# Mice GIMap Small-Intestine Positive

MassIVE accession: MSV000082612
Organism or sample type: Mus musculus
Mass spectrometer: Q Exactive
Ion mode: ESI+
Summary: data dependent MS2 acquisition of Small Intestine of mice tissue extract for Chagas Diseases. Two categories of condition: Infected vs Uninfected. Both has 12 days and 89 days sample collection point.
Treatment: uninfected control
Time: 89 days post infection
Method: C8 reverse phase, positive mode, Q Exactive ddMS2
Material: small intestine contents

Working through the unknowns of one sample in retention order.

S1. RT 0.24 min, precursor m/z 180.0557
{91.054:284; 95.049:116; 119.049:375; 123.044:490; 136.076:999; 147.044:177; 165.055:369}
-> Fragments with one fitting formula: 91.054 C7H7+.

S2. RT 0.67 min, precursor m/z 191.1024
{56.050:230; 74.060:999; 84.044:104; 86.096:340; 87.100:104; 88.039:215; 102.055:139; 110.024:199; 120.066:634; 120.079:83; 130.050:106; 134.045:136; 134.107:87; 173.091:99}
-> Ion C7H15N2O4+, likely [M+H]+ of C7H14N2O4; structure open. Class: Carboxylic acids and derivatives. A better scan would help confirm this.
Possible structures for C7H14N2O4 [M+H]+ (probability): alanyl-threonine, CC(N)C(=O)NC(C(=O)O)C(C)O 0.16; H-thr-ala-oh, CC(NC(=O)C(N)C(C)O)C(=O)O 0.04; something else 0.80
Annotated peaks: m/z 173.091 C7H13N2O3+ (loss of H2O); m/z 134.045 C4H8NO4+ (loss of C3H7N); m/z 130.050 C5H8NO3+ (loss of C2H7NO); m/z 120.066 C4H10NO3+ (loss of C3H5NO); m/z 110.024 C5H4NO2+ (loss of C2H11NO2); m/z 102.055 C4H8NO2+ (loss of C3H7NO2); m/z 88.039 C3H6NO2+; m/z 86.096 C5H12N+; m/z 84.044 C4H6NO+; m/z 74.060 C3H8NO+; m/z 56.050 C3H6N+

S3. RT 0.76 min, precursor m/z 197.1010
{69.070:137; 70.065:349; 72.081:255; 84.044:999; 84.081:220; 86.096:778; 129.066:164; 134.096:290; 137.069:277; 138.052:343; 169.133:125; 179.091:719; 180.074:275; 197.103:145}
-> Ion C6H14N4NaO2+, likely [M+Na]+ of C6H14N4O2; structure open.
Possible structures for C6H14N4O2 [M+Na]+ (probability): Arginine, NC(N)=NCCCC(N)C(=O)O 0.42; something else 0.58
Annotated peaks: m/z 197.103 C6H14N4NaO2+ (precursor); m/z 180.074 C6H11N3NaO2+ (loss of NH3); m/z 179.091 C6H12N4NaO+ (loss of H2O); m/z 138.052 C5H9NNaO2+ (loss of CH5N3); m/z 137.069 C5H10N2NaO+ (loss of CH4N2O); m/z 129.066 C5H9N2O2+ (loss of CH5N2Na); m/z 86.096 C5H12N+; m/z 84.081 C5H10N+; m/z 84.044 C4H6NO+; m/z 72.081 C4H10N+; m/z 70.065 C4H8N+

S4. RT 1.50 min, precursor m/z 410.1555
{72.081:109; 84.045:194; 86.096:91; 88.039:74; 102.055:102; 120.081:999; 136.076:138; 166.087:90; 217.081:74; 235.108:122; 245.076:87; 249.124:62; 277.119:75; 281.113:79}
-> [M+H]+ of C18H23N3O8; a weak lead is Phe-Asp-Glu, NC(Cc1ccccc1)C(=O)NC(CC(=O)O)C(=O)NC(CCC(=O)O)C(=O)O or something close to it.
Possible structures for C18H23N3O8 [M+H]+ (probability): Phe-Asp-Glu, NC(Cc1ccccc1)C(=O)NC(CC(=O)O)C(=O)NC(CCC(=O)O)C(=O)O 0.14; something else 0.86
Annotated peaks: m/z 281.113 C13H17N2O5+; m/z 277.119 C14H17N2O4+; m/z 249.124 C13H17N2O3+; m/z 245.076 C9H13N2O6+; m/z 235.108 C12H15N2O3+; m/z 217.081 C8H13N2O5+; m/z 166.087 C9H12NO2+; m/z 136.076 C8H10NO+; m/z 120.081 C8H10N+; m/z 102.055 C4H8NO2+; m/z 88.039 C3H6NO2+; m/z 86.096 C5H12N+; m/z 84.045 C4H6NO+; m/z 72.081 C4H10N+

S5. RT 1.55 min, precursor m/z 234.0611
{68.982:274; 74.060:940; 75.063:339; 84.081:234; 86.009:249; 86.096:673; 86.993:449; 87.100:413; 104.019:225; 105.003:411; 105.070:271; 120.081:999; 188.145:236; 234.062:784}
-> Candidate ion formulas, none certain: C8H12NO7+ (score 0.82, explains 53%). Top candidate: [M+H]+ of C8H11NO7. Assuming C8H12NO7+: fragment formulas: 84.081 C5H10N+, 74.060 C3H8NO+.

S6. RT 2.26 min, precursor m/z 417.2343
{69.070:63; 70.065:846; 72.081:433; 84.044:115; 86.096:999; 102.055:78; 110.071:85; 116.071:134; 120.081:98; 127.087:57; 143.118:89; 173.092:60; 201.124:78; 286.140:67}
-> Ion C18H33N4O7+, likely [M+H]+ of C18H32N4O7; structure open.
Annotated peaks: m/z 286.140 C12H20N3O5+; m/z 201.124 C9H17N2O3+; m/z 173.092 C7H13N2O3+; m/z 143.118 C7H15N2O+; m/z 127.087 C6H11N2O+; m/z 120.081 C8H10N+; m/z 116.071 C5H10NO2+; m/z 110.071 C5H8N3+; m/z 102.055 C4H8NO2+; m/z 86.096 C5H12N+; m/z 84.044 C4H6NO+; m/z 72.081 C4H10N+; m/z 70.065 C4H8N+; m/z 69.070 C5H9+

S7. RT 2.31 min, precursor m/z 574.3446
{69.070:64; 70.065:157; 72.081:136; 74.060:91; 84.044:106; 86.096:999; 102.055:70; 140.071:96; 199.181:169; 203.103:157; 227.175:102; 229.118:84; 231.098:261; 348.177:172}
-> Ion C26H48N5O9+, likely [M+H]+ of C26H47N5O9; structure open. Class: Carboxylic acids and derivatives.
Annotated peaks: m/z 348.177 C14H26N3O7+; m/z 231.098 C9H15N2O5+; m/z 229.118 C10H17N2O4+; m/z 227.175 C12H23N2O2+; m/z 203.103 C8H15N2O4+; m/z 199.181 C11H23N2O+; m/z 140.071 C7H10NO2+; m/z 102.055 C4H8NO2+; m/z 86.096 C5H12N+; m/z 84.044 C4H6NO+; m/z 74.060 C3H8NO+; m/z 72.081 C4H10N+; m/z 70.065 C4H8N+; m/z 69.070 C5H9+

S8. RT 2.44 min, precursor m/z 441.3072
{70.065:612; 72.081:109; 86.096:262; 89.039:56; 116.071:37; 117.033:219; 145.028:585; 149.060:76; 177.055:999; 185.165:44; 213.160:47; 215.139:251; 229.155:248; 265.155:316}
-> Ion C22H41N4O5+, likely [M+H]+ of C22H40N4O5; structure open. A better scan would help confirm this.
Annotated peaks: m/z 265.155 C14H21N2O3+; m/z 229.155 C11H21N2O3+; m/z 215.139 C10H19N2O3+; m/z 213.160 C11H21N2O2+; m/z 185.165 C10H21N2O+; m/z 177.055 C10H9O3+; m/z 149.060 C9H9O2+; m/z 145.028 C9H5O2+; m/z 117.033 C8H5O+; m/z 89.039 C7H5+; m/z 86.096 C5H12N+; m/z 72.081 C4H10N+; m/z 70.065 C4H8N+
